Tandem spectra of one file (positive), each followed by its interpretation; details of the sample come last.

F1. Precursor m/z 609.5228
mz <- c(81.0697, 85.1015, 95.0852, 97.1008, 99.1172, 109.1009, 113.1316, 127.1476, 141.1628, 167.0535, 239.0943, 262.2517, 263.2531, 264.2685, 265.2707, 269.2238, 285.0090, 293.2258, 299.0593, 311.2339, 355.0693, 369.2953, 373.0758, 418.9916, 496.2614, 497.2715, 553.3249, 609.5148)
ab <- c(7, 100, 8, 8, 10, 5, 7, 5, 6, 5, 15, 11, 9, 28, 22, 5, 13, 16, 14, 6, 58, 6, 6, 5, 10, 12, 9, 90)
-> By mass alone: 109.1009 C8H13+, 99.1172 C7H15+, 97.1008 C7H13+, 95.0852 C7H11+, 85.1015 C6H13+, 81.0697 C6H9+. Elutes at 12.4 min. Energy setting: 25.

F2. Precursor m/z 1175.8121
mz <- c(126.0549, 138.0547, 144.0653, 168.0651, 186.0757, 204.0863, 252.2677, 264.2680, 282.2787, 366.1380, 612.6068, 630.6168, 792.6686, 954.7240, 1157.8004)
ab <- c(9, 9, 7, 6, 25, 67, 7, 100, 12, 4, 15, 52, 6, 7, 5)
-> [M+H]+ of C62H114N2O18; a weak lead is GA2 d18:1/24:1, CCCCCCCCC=CCCCCCCCCCCCCCC(=O)NC(COC1OC(CO)C(OC2OC(CO)C(OC3OC(CO)C(O)C(O)C3NC(C)=O)C(O)C2O)C(O)C1O)C(O)C=CCCCCCCCCCCCCC or something close to it. Elutes at 12.3 min. Energy setting: 25.
Ranked candidates for C62H114N2O18 [M+H]+: GA2 d18:1/24:1, CCCCCCCCC=CCCCCCCCCCCCCCC(=O)NC(COC1OC(CO)C(OC2OC(CO)C(OC3OC(CO)C(O)C(O)C3NC(C)=O)C(O)C2O)C(O)C1O)C(O)C=CCCCCCCCCCCCCC 0.11; CCCCCCCCC=CCCCCCCCCCCCCCC(=O)NC(COC1OC(CO)C(OC2OC(CO)C(O)C(OC3OC(CO)C(O)C(O)C3NC(C)=O)C2O)C(O)C1O)C(O)C=CCCCCCCCCCCCCC 0.09; other 0.80
Peak assignments: 126.0549: C6H8NO2+; 138.0547: C7H8NO2+; 144.0653: C6H10NO3+; 168.0651: C8H10NO3+; 186.0757: C8H12NO4+; 204.0863: C8H14NO5+; 252.2677: C17H34N+; 264.2680: C18H34N+; 282.2787: C18H36NO+; 954.7240: C54H100NO12+; 1157.8004: C62H113N2O17+ (loss of H2O)

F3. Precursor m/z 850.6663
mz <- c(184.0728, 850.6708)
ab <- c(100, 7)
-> Probably PC O-42:5, C50H92NO7P, as [M+H]+. Elutes at 12.4 min. Energy setting: 25.
Peak assignments: 184.0728: C5H15NO4P+; 850.6708: C50H93NO7P+ (precursor)

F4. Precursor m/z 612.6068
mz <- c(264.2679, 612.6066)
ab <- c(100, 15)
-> Tentatively the lipid Cer 42:2;O2 (C42H81NO3, [M+H-2H2O]+). Another ion of the same compound would help confirm this. Elutes at 12.4 min. Energy setting: 25.
Peak assignments: 264.2679: C18H34N+; 612.6066: C42H78NO+ (precursor)

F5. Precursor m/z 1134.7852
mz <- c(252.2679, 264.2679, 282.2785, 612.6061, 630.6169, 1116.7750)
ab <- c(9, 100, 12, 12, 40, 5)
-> Likely formula C60H111NO18 ([M+H]+, ion C60H112NO18+). Elutes at 12.4 min. Energy setting: 25.
Ranked candidates for C60H111NO18 [M+H]+: CCCCCCCCC=CCCCCCCCCCCCCCC(=O)NC(COC1OC(CO)C(OC2OC(CO)C(OC3OC(CO)C(O)C(O)C3O)C(O)C2O)C(O)C1O)C(O)C=CCCCCCCCCCCCCC 0.30; iGb3Cer d18:1/24:1, CCCCCCCCC=CCCCCCCCCCCCCCC(=O)NC(COC1OC(CO)C(OC2OC(CO)C(O)C(OC3OC(CO)C(O)C(O)C3O)C2O)C(O)C1O)C(O)C=CCCCCCCCCCCCCC 0.12; other 0.58
Peak assignments: 252.2679: C17H34N+; 264.2679: C18H34N+; 282.2785: C18H36NO+; 630.6169: C42H80NO2+; 1116.7750: C60H110NO17+ (loss of H2O)

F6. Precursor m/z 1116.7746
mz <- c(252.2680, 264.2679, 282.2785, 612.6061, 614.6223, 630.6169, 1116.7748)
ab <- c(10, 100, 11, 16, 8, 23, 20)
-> [M+H-H2O]+ of C60H111NO18; a weak lead is iGb3Cer d18:1/24:1, CCCCCCCCC=CCCCCCCCCCCCCCC(=O)NC(COC1OC(CO)C(OC2OC(CO)C(O)C(OC3OC(CO)C(O)C(O)C3O)C2O)C(O)C1O)C(O)C=CCCCCCCCCCCCCC or something close to it. Elutes at 12.4 min. Energy setting: 25.
Peak assignments: 252.2680: C17H34N+; 264.2679: C18H34N+; 282.2785: C18H36NO+; 614.6223: C42H80NO+; 630.6169: C42H80NO2+; 1116.7748: C60H110NO17+ (precursor)

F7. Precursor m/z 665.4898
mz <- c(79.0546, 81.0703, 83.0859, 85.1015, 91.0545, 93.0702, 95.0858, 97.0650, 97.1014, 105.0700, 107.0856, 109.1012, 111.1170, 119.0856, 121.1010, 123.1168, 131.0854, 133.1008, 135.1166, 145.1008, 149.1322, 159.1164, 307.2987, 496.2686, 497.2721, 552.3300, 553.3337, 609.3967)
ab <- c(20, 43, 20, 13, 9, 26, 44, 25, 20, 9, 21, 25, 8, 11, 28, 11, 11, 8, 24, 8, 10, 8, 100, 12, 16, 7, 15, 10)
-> Tentative composition C41H70KO4+. The spectrum may be mixed. Elutes at 12.4 min. Energy setting: 25.
Peak assignments: 79.0546: C6H7+; 81.0703: C6H9+; 83.0859: C6H11+; 85.1015: C6H13+; 91.0545: C7H7+; 93.0702: C7H9+; 95.0858: C7H11+; 97.0650: C6H9O+; 97.1014: C7H13+; 105.0700: C8H9+; 107.0856: C8H11+; 109.1012: C8H13+; 111.1170: C8H15+; 119.0856: C9H11+; 121.1010: C9H13+; 123.1168: C9H15+; 131.0854: C10H11+; 133.1008: C10H13+; 135.1166: C10H15+; 145.1008: C11H13+; 149.1322: C11H17+; 159.1164: C12H15+; 307.2987: C21H39O+

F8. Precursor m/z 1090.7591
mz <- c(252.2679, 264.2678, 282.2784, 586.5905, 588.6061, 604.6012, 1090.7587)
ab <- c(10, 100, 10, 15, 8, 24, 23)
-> [M+H-H2O]+ of C58H109NO18; a weak lead is CCCCCCCCCCCCCC=CC(O)C(COC1OC(COC2OC(CO)C(OC3OC(CO)C(O)C(O)C3O)C(O)C2O)C(O)C(O)C1O)NC(=O)CCCCCCCCCCCCCCCCCCCCC or something close to it. Likely class: Sphingolipids. Elutes at 12.4 min. Energy setting: 25.
Ranked candidates for C58H109NO18 [M+H-H2O]+: CCCCCCCCCCCCCC=CC(O)C(COC1OC(CO)C(OC2OC(CO)C(OC3OC(CO)C(O)C(O)C3O)C(O)C2O)C(O)C1O)NC(=O)CCCCCCCCCCCCCCCCCCCCC 0.05; CCCCCCCCCCCCCC=CC(O)C(COC1OC(COC2OC(CO)C(OC3OC(CO)C(O)C(O)C3O)C(O)C2O)C(O)C(O)C1O)NC(=O)CCCCCCCCCCCCCCCCCCCCC 0.05; other 0.90
Peak assignments: 252.2679: C17H34N+; 264.2678: C18H34N+; 282.2784: C18H36NO+; 604.6012: C40H78NO2+; 1090.7587: C58H108NO17+ (precursor)

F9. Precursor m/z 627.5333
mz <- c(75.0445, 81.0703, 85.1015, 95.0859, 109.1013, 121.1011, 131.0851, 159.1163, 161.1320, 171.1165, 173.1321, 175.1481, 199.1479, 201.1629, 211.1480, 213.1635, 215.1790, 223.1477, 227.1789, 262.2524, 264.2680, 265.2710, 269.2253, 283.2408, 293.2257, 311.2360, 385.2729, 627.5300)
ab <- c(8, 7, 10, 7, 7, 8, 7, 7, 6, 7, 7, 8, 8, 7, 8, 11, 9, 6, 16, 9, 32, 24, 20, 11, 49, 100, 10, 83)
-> By mass alone: 173.1321 C13H17+, 171.1165 C13H15+, 131.0851 C10H11+, 121.1011 C9H13+, 109.1013 C8H13+, 95.0859 C7H11+, 85.1015 C6H13+, 81.0703 C6H9+, 75.0445 C3H7O2+. Elutes at 12.4 min. Energy setting: 25.

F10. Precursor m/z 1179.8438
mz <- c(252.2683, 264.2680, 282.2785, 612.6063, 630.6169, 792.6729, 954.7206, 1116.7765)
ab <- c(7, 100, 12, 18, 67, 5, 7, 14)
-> [M+NH4]+ of C62H115NO18; a weak lead is CCCCCCCCC=CCCCCCCCC(=O)NC(COC1OC(CO)C(OC2OC(CO)C(OC3OC(CO)C(O)C(O)C3O)C(O)C2O)C(O)C1O)C(O)C=CCCCCCCCCCCCCCCCCCCCCC or something close to it. Likely class: Sphingolipids. Elutes at 12.3 min. Energy setting: 25.
Peak assignments: 252.2683: C17H34N+; 264.2680: C18H34N+; 282.2785: C18H36NO+; 792.6729: C48H90NO7+; 1116.7765: C60H110NO17+ (loss of C2H9NO)

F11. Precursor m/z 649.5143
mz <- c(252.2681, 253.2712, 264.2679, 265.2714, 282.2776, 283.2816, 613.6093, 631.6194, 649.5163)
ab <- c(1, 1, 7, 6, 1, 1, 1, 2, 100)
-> Tentative composition C41H70NaO4+. Another ion of the same compound would help confirm this. Elutes at 12.4 min. Energy setting: 25.

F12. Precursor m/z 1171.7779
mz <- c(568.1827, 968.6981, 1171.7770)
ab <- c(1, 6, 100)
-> Tentative composition C60H112N2NaO18+. Elutes at 12.3 min. Energy setting: 25.
Ranked candidates for C60H112N2O18 [M+Na]+: GA2 d18:1/22:0, CCCCCCCCCCCCCC=CC(O)C(COC1OC(CO)C(OC2OC(CO)C(OC3OC(CO)C(O)C(O)C3NC(C)=O)C(O)C2O)C(O)C1O)NC(=O)CCCCCCCCCCCCCCCCCCCCC 0.06; GA2 d20:0/20:1, CCCCCCCCC=CCCCCCCCCCC(=O)NC(COC1OC(CO)C(OC2OC(CO)C(OC3OC(CO)C(O)C(O)C3NC(C)=O)C(O)C2O)C(O)C1O)C(O)CCCCCCCCCCCCCCCCC 0.04; CCCCCCCCCCCCCC=CC(O)C(COC1OC(CO)C(OC2OC(CO)C(O)C(OC3OC(CO)C(O)C(O)C3NC(C)=O)C2O)C(O)C1O)NC(=O)CCCCCCCCCCCCCCCCCCCCC 0.03; other 0.87
Peak assignments: 968.6981: C52H99NNaO13+; 1171.7770: C60H112N2NaO18+ (precursor)

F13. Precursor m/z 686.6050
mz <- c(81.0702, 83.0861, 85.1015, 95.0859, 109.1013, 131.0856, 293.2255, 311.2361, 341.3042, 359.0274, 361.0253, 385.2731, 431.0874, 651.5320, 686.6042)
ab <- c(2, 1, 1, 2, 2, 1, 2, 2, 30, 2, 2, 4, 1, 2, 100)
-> Tentative formulas, best first: C44H80NO4+, score 0.29. By mass alone: 109.1013 C8H13+, 95.0859 C7H11+, 81.0702 C6H9+. The spectrum may be mixed. Elutes at 12.4 min. Energy setting: 25.

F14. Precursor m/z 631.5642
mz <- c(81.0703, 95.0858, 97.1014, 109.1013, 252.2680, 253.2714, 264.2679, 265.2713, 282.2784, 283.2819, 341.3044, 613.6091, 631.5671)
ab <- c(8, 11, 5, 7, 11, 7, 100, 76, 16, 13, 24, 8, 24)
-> Tentative composition C41H75O4+. This spectrum alone may not be enough to confirm it. Much of the strong signal is not assigned to this ion. The spectrum may be mixed. Elutes at 12.4 min. Energy setting: 25.

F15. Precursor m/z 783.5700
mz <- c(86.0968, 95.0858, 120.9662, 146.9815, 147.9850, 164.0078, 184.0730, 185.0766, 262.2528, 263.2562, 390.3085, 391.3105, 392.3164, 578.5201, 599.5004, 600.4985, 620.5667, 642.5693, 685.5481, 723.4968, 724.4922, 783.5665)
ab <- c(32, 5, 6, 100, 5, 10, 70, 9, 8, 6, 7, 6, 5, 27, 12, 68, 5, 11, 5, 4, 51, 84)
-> Tentatively the lipid PC 34:1 (C42H82NO8P, [M+Na]+). What was isolated is the M+1 isotope of that ion. Elutes at 12.3 min. Energy setting: 25.

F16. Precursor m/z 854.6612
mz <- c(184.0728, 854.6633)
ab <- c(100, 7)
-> Tentative composition C49H93NO8P+. Elutes at 12.4 min. Energy setting: 25.
Peak assignments: 184.0728: C5H15NO4P+; 854.6633: C49H93NO8P+ (precursor)

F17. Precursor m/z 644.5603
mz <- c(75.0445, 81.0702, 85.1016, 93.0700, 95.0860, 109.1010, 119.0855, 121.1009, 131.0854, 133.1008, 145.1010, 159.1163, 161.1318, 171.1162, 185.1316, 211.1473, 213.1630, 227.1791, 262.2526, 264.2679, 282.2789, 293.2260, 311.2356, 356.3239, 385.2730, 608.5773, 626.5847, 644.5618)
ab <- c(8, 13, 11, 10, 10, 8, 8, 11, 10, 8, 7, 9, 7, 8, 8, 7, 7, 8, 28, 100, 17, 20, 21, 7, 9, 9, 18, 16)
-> Tentative composition C41H74NO4+. Likely class: Glycerolipids. Elutes at 12.3 min. Energy setting: 25.
Peak assignments: 75.0445: C3H7O2+; 81.0702: C6H9+; 85.1016: C6H13+; 93.0700: C7H9+; 95.0860: C7H11+; 109.1010: C8H13+; 119.0855: C9H11+; 121.1009: C9H13+; 131.0854: C10H11+; 133.1008: C10H13+; 145.1010: C11H13+; 159.1163: C12H15+; 161.1318: C12H17+; 171.1162: C13H15+; 185.1316: C14H17+; 211.1473: C16H19+; 213.1630: C16H21+; 227.1791: C17H23+; 262.2526: C18H32N+; 264.2679: C18H34N+; 282.2789: C18H36NO+; 293.2260: C22H29+; 644.5618: C41H74NO4+ (precursor)

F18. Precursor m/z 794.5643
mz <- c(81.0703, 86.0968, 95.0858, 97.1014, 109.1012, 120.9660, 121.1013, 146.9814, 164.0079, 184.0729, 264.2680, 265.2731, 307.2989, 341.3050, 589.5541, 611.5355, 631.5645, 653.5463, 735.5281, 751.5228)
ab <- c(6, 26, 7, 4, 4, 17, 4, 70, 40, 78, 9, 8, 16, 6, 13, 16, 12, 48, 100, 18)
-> Ion formula C45H81NO8P+; adduct and structure open. This scan alone may not settle the call. The spectrum may be mixed. Elutes at 12.4 min. Energy setting: 25.

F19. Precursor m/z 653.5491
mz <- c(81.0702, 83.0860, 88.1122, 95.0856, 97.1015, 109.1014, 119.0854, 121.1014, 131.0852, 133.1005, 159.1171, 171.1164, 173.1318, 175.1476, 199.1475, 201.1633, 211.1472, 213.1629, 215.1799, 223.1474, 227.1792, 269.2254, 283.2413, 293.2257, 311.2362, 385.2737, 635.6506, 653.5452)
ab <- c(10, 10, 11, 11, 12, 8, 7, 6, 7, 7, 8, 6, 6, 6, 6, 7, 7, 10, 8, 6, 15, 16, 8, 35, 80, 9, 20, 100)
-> By mass alone: 171.1164 C13H15+, 159.1171 C12H15+, 131.0852 C10H11+, 121.1014 C9H13+, 119.0854 C9H11+, 109.1014 C8H13+, 97.1015 C7H13+, 95.0856 C7H11+, 88.1122 C5H14N+, 83.0860 C6H11+, 81.0702 C6H9+. Elutes at 12.4 min. Energy setting: 25.

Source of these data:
Source: Homo sapiens
Acquired on: ABI Sciex 6600 TripleTOF
Run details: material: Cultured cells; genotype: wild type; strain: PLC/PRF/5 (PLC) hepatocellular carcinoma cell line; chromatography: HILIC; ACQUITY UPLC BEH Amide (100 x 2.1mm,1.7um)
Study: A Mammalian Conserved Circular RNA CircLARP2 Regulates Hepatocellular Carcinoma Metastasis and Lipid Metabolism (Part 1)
